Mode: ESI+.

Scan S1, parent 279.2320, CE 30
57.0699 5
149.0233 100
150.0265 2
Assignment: Best ion formula, uncertain: C18H31O2+. Another ion of the same compound would help confirm this. Much of the strong signal is not assigned to this ion. The spectrum may be mixed. Retention time: 121 s.

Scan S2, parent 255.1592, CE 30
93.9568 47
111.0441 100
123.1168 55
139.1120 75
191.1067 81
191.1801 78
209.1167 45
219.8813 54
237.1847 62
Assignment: Best ion formula, uncertain: C14H23O4+. A better scan would help confirm this. The spectrum may be mixed. Retention time: 121 s.
Peaks: 111.0441 C6H7O2+; 123.1168 C9H15+; 139.1120 C9H15O+; 191.1067 C12H15O2+ (loss of C2H8O2); 209.1167 C12H17O3+ (loss of C2H6O)

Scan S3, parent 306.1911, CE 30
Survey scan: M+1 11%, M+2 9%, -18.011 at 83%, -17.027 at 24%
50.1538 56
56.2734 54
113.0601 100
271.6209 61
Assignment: Best ion formula, uncertain: C14H28NO6+. A better scan would help confirm this. Retention time: 122 s.

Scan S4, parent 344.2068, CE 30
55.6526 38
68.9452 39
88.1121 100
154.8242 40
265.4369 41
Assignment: Best ion formula, uncertain: C17H30NO6+. Another ion of the same compound would help confirm this. Much of the strong signal is not assigned to this ion. The spectrum may be mixed. Retention time: 120 s.

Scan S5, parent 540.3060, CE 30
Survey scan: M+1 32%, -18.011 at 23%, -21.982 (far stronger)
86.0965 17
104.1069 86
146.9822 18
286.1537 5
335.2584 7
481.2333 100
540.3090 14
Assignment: The ion is C26H48NNaO7P+. Likely class: Glycerophospholipids. Retention time: 120 s.
Peaks: 86.0965 C5H12N+; 104.1069 C5H14NO+; 146.9822 C2H5NaO4P+; 286.1537 C12H26NNaO3P+; 335.2584 C21H35O3+; 540.3090 C26H48NNaO7P+ precursor

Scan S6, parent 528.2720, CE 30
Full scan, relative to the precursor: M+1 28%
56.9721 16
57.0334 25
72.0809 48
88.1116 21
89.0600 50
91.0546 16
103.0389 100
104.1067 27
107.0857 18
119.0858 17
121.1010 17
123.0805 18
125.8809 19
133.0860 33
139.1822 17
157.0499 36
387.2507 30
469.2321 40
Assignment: Tentative formulas, best first: C26H43NO8P+ (80% of fragment height). Top candidate: [M+H]+ of C26H42NO8P. Assuming C26H43NO8P+: peaks explained: 157.0499 C7H9O4+, 133.0860 C6H13O3+, 123.0805 C8H11O+, 121.1010 C9H13+, 119.0858 C9H11+, 107.0857 C8H11+, 104.1067 C5H14NO+, 103.0389 C4H7O3+, 91.0546 C7H7+, 89.0600 C4H9O2+, 88.1116 C5H14N+, 72.0809 C4H10N+, 57.0334 C3H5O+. Retention time: 120 s.

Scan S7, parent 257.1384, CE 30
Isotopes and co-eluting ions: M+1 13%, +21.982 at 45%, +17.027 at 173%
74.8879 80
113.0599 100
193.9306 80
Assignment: The ion is C13H21O5+. Another ion of the same compound would help confirm this. Retention time: 120 s.

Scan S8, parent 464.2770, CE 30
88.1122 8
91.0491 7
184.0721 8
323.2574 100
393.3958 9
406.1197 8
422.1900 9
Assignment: Best ion formula, uncertain: C22H43NO7P+. The spectrum may be mixed. Retention time: 120 s.
Peaks: 88.1122 C5H14N+; 184.0721 C5H15NO4P+; 323.2574 C20H35O3+

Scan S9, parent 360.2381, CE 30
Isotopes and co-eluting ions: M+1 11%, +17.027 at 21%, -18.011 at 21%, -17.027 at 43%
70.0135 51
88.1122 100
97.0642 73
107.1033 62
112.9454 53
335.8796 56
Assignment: Best ion formula, uncertain: C18H34NO6+. A better scan would help confirm this. Much of the strong signal is not assigned to this ion. Retention time: 120 s.

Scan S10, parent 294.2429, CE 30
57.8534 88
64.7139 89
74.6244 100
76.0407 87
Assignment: Best ion formula, uncertain: C18H32NO2+. A better scan would help confirm this. Much of the strong signal is not assigned to this ion. The spectrum may be mixed. Retention time: 122 s.

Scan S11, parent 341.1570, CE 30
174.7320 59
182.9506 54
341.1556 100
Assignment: Best ion formula, uncertain: C15H26NaO7+. Another ion of the same compound would help confirm this. Much of the strong signal is not assigned to this ion. The spectrum may be mixed. Retention time: 121 s.

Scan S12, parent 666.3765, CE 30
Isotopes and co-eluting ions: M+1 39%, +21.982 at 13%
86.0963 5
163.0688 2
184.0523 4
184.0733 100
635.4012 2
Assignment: Tentative formulas, best first: C35H57NO9P+ (92% of fragment height). Top candidate: [M+H]+ of C35H56NO9P. Assuming C35H57NO9P+: assigned ions: 184.0733 C5H15NO4P+, 86.0963 C5H12N+. Retention time: 119 s.

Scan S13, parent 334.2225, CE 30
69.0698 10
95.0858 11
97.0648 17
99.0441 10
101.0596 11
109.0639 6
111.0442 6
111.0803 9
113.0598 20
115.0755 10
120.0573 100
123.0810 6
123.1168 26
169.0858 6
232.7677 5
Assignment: Likely formula C16H28O6 ([M+NH4]+, ion C16H32NO6+). The spectrum may be mixed. Retention time: 120 s.
Peaks: 69.0698 C5H9+; 95.0858 C7H11+; 97.0648 C6H9O+; 99.0441 C5H7O2+; 101.0596 C5H9O2+; 109.0639 C7H9O+; 111.0442 C6H7O2+; 111.0803 C7H11O+; 113.0598 C6H9O2+; 115.0755 C6H11O2+; 120.0573 C8H8O+•; 123.0810 C8H11O+; 123.1168 C9H15+; 169.0858 C9H13O3+

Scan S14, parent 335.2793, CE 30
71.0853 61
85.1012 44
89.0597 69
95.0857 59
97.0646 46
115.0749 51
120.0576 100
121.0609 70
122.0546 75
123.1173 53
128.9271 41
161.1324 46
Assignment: Likely formula C18H38O5 ([M+H]+, ion C18H39O5+). The spectrum may be mixed. Retention time: 119 s.
Peaks: 71.0853 C5H11+; 85.1012 C6H13+; 95.0857 C7H11+; 97.0646 C6H9O+; 115.0749 C6H11O2+; 123.1173 C9H15+; 161.1324 C12H17+
Structure candidates for C18H38O5 [M+H]+, most likely first: 28% 2-[2-[2-(2-decoxyethoxy)ethoxy]ethoxy]ethanol, CCCCCCCCCCOCCOCCOCCOCCO; 72% not listed

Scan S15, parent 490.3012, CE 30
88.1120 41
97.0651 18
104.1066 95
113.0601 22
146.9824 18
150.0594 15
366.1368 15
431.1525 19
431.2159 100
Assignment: Low-mass fragments fit 104.1066 C5H14NO+, 97.0651 C6H9O+, 88.1120 C5H14N+. Commonly read as 104.1066 (choline), though other structures fit. The spectrum may be mixed. Retention time: 121 s.

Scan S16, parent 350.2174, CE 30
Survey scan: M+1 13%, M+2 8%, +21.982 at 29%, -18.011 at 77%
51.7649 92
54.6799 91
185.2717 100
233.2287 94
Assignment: The ion is C16H32NO7+. A better scan would help confirm this. Much of the strong signal is not assigned to this ion. Retention time: 120 s.

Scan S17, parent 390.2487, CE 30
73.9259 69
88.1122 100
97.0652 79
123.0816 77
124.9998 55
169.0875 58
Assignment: Best ion formula, uncertain: C19H36NO7+. A better scan would help confirm this. The spectrum may be mixed. Retention time: 122 s.
Peaks: 97.0652 C6H9O+; 169.0875 C12H11N+•

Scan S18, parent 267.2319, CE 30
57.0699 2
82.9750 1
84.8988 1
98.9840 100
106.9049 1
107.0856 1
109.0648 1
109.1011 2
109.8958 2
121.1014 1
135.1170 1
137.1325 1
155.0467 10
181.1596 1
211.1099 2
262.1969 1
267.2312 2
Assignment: The ion is C17H31O2+. A better scan would help confirm this. Much of the strong signal is not assigned to this ion. The spectrum may be mixed. Retention time: 120 s.

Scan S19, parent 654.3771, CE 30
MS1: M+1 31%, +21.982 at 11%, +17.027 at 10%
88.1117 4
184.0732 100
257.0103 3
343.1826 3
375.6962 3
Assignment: Tentative formulas, best first: C34H57NO9P+ (91% of fragment height). Retention time: 120 s.

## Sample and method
Organism: Caenorhabditis elegans
Mass spectrometer: Thermo Orbitrap ID-X Tribrid
Method: positive mode lipidomics, C18
Material: whole worms (day 1 adults)
Medium: NGM plates with OP50, 51 mM NaCl
Time: day 1 adult
Genotype: wild type
Sample: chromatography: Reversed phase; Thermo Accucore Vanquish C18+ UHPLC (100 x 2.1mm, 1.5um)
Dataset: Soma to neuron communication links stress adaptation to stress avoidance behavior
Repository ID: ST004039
